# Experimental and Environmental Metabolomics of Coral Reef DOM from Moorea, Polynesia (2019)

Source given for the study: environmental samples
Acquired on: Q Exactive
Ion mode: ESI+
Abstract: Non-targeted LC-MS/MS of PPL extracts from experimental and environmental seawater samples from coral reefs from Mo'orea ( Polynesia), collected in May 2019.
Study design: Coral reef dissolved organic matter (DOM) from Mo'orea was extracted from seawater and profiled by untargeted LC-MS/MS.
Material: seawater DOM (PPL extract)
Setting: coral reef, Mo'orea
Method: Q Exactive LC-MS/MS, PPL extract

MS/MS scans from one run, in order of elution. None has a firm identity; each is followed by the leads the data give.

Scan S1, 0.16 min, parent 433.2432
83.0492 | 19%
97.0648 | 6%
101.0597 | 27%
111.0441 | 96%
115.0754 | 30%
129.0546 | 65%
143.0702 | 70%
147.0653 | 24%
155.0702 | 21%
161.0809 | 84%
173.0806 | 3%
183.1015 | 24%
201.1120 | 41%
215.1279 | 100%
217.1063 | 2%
Peaks explained: 215.1279 C11H19O4+, 161.0809 C7H13O4+, 143.0702 C7H11O3+, 111.0441 C6H7O2+. Ion C21H37O9+, likely [M+H]+ of C21H36O9; structure open.

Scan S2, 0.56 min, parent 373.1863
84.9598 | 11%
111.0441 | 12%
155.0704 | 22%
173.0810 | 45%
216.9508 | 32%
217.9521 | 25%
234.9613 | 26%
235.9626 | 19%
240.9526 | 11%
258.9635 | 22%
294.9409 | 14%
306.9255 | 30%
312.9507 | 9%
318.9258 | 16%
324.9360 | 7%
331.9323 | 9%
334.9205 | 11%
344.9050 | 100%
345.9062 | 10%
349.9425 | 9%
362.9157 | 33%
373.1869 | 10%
Best ion formula, uncertain: C18H29O8+. This scan alone may not settle the call. Some main peaks are unassigned, so the spectrum may be mixed.

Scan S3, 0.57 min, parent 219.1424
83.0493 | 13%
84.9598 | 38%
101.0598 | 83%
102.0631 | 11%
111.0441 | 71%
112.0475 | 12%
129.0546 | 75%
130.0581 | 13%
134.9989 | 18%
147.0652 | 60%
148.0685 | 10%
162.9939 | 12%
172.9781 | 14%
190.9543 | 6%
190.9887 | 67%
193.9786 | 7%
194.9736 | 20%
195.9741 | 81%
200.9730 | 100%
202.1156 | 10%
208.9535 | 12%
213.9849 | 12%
Best ion formula, uncertain: C10H20NO4+. What was isolated is the M+1 isotope of that ion.

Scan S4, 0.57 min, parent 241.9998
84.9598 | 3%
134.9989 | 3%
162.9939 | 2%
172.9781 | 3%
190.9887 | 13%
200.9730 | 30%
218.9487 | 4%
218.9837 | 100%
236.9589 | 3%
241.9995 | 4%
Reads as inorganic or metal-containing ion.

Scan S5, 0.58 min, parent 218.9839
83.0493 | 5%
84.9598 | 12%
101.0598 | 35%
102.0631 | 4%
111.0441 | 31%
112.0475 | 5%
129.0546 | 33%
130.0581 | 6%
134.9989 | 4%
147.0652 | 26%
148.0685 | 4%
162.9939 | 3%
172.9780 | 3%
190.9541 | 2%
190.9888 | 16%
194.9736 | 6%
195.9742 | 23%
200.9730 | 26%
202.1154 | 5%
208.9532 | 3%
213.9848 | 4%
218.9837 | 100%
Reads as inorganic or metal-containing ion. This scan alone may not settle the call.

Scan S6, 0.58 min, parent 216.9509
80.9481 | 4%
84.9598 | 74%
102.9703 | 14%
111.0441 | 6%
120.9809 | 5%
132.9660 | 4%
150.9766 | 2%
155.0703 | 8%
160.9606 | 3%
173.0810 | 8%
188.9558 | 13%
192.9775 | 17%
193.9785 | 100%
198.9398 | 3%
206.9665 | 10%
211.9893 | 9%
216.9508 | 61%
Reads as inorganic or metal-containing ion.

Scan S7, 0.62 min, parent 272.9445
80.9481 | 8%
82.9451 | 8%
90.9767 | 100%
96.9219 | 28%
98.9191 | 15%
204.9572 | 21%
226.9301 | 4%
Reads as inorganic or metal-containing ion.

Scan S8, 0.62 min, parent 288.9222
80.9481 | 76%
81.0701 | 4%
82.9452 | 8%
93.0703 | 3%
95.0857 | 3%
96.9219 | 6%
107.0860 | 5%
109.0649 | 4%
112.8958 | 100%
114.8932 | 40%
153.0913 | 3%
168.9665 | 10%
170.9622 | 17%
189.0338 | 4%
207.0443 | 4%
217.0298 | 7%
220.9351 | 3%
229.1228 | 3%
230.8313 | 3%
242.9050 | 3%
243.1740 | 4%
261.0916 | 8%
Reads as inorganic or metal-containing ion.

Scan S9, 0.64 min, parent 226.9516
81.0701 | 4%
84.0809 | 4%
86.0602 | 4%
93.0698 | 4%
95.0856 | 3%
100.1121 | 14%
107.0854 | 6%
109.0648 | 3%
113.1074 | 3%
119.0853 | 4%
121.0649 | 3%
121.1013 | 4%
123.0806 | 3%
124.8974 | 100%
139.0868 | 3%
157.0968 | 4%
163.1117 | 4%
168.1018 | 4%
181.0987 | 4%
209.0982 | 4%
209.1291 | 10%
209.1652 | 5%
Probably not a sample metabolite as such: salt cluster ion, C3H3O6Na4+. This scan alone may not settle the call.

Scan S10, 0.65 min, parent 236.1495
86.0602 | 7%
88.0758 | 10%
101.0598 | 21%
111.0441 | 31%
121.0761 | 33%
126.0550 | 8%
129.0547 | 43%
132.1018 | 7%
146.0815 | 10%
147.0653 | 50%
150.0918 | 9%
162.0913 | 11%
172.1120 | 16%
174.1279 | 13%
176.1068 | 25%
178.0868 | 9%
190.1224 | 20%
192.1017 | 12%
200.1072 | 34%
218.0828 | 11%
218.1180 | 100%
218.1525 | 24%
Composition C10H22NO5+; not identified further. This scan alone may not settle the call.

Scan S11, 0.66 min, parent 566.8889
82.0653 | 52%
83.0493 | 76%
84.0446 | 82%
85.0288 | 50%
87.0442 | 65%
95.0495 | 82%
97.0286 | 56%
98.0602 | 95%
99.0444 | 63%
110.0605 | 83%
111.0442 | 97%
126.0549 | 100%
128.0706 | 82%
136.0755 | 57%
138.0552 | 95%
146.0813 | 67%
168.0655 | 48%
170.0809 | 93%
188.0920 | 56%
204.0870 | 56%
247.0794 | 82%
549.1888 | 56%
Reads as inorganic or metal-containing ion. This scan alone may not settle the call.

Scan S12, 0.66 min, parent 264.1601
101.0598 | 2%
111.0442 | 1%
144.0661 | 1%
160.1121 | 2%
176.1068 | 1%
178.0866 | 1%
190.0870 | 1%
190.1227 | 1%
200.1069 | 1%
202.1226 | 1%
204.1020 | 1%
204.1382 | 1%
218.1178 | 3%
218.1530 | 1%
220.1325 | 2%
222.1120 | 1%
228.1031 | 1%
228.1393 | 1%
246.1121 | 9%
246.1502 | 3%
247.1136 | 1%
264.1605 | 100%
Main product ions: 220.1325 C13H18NO2+, 218.1178 C13H16NO2+, 160.1121 C11H14N+, 101.0598 C5H9O2+. Composition C15H22NO3+; not identified further.

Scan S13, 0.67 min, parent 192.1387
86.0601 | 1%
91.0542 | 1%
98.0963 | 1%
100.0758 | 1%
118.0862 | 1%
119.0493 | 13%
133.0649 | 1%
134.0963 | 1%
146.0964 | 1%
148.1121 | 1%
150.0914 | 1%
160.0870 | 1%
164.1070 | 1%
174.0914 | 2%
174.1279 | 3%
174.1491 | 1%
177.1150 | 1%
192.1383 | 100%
Composition C12H18NO+; not identified further. This scan alone may not settle the call.

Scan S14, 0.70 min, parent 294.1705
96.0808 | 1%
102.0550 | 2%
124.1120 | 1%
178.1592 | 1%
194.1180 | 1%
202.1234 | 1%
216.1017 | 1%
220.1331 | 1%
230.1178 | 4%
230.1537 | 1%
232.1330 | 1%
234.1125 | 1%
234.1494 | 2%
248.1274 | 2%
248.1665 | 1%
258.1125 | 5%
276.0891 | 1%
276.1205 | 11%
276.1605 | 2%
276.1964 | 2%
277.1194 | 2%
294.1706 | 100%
Composition C16H24NO4+; not identified further. This scan alone may not settle the call.

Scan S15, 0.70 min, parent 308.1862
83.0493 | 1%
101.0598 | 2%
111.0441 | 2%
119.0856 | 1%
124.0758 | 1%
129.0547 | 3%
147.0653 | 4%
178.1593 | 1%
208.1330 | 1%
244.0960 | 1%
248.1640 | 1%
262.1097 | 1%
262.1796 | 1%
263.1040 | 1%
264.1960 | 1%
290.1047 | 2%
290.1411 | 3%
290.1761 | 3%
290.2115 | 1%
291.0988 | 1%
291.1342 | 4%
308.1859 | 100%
Composition C17H26NO4+; not identified further. This scan alone may not settle the call.
